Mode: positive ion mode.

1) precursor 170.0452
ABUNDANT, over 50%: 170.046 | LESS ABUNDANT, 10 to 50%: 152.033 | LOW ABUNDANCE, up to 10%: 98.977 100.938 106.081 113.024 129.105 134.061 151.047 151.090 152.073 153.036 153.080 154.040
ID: Ranked ion formulas (unconfirmed): C7H8NO4+ (34% of fragment height). The first would be C7H7NO4 as [M+H]+. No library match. Observed at 0.3 min.

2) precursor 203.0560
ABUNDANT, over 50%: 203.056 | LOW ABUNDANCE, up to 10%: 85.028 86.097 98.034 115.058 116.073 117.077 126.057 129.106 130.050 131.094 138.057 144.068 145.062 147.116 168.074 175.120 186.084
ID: Fragments with one fitting formula: 86.097 C5H12N+. Formula: undetermined. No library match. Observed at 0.3 min.

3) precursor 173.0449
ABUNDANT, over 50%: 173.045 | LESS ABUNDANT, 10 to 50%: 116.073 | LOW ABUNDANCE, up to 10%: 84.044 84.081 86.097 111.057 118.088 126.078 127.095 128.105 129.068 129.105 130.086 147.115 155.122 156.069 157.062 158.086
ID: Formula: undetermined. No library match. Observed at 0.3 min.

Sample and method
Species: Mus musculus
Mass spectrometer: maXis
Method: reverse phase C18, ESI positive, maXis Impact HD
Material: feces
Extract: ethanol-water (9:1)
Strain: C57Bl/6
Health: NASH, HCC, CD8KO
Antibiotics: none
Genotype: Cd8a knockout
Time: 11 months
Treatment: high-fat diet
Data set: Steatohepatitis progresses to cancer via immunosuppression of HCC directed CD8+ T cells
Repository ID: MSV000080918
